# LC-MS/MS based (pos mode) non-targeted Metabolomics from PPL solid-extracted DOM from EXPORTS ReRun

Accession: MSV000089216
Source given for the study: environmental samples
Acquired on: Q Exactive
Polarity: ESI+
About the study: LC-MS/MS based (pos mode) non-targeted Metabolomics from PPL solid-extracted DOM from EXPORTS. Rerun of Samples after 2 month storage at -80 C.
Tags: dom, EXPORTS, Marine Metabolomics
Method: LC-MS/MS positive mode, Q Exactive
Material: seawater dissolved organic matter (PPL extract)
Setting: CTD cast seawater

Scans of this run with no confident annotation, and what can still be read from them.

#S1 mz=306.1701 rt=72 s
HIGH (over 40%): [306.1696 [C17H24NO4+ (precursor)]]
LOW (up to 10%): [64.0149 74.0969 [C4H12N+] 96.0810 [C6H10N+] 102.0191 [C3H4NO3+] 126.0545 [C6H8NO2+] 153.8737 174.0911 [C11H12NO+] 188.9330 262.1815 [C16H24NO2+ (CO2 lost)] 265.1832 274.1429 288.1255 288.1604 [C17H22NO3+ (H2O lost)]]
Assignment: Ion C17H24NO4+, likely [M+H]+ of C17H23NO4; structure open.

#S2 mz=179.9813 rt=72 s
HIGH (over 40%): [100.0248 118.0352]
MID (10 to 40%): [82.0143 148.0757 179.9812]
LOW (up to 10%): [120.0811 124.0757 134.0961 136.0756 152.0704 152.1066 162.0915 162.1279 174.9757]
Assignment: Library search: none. No formula scored well. Neutral losses: SO3 to 100.0248.

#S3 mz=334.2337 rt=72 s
HIGH (over 40%): [74.0971 [C4H12N+]]
MID (10 to 40%): [57.0705 [C4H9+] 110.0602 [C6H8NO+] 211.1071 302.1490]
LOW (up to 10%): [63.0568 70.0074 126.0555 [C6H8NO2+] 128.0711 [C6H10NO2+] 152.0705 [C8H10NO2+] 229.1178 270.1115 316.1221 317.1158]
Assignment: Tentative composition C15H32N3O5+. Another ion of the same compound would help confirm this.

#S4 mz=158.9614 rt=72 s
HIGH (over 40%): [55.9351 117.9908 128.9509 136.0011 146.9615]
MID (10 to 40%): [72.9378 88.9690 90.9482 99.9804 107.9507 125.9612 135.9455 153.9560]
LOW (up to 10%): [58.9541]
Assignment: Reads as inorganic or metal-containing ion.

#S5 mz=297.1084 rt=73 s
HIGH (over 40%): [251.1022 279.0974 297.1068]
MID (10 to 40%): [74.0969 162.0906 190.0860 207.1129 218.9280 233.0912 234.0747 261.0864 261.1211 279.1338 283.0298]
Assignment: Ion formula C13H17N2O6+; adduct and structure open. This scan alone may not settle the call.

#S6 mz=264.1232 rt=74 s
HIGH (over 40%): [264.1237 [C14H18NO4+ (precursor)]]
LOW (up to 10%): [84.0450 [C4H6NO+] 128.0709 [C6H10NO2+] 160.1125 [C11H14N+] 178.0869 [C10H12NO2+ (C4H6O2 lost)] 190.0863 [C11H12NO2+ (C3H6O2 lost)] 218.1186 [C13H16NO2+ (CH2O2 lost)] 219.1125 220.1329 [C13H18NO2+ (CO2 lost)] 220.8575 222.1123 [C12H16NO3+ (C2H2O lost)] 232.1180 246.1120 246.1499]
Assignment: Ion C14H18NO4+, likely [M+H]+ of C14H17NO4; structure open.

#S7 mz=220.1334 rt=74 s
HIGH (over 40%): [220.1329 [C13H18NO2+ (precursor)]]
MID (10 to 40%): [88.0762 [C4H10NO+] 111.0444 [C6H7O2+] 128.0708 [C6H10NO2+ (C7H8 lost)] 170.0813]
LOW (up to 10%): [83.0496 [C5H7O+] 84.0448 [C4H6NO+] 110.0603 [C6H8NO+] 126.0553 [C6H8NO2+ (C7H10 lost)] 132.1018 [C6H14NO2+ (C7H4 lost)] 152.0702 [C8H10NO2+ (C5H8 lost)] 174.1271 188.0916 202.1220]
Assignment: Ion C13H18NO2+, likely [M+H]+ of C13H17NO2; structure open.

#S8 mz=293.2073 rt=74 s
HIGH (over 40%): [74.0970 [C4H12N+]]
MID (10 to 40%): [170.0810]
LOW (up to 10%): [57.0706 [C4H9+] 110.0608 111.0438 126.0550 128.0714 188.0917 206.0824 247.1062 249.1243 275.0690 275.1028 275.1421]
Assignment: Tentative composition C13H29N2O5+. Another ion of the same compound would help confirm this.
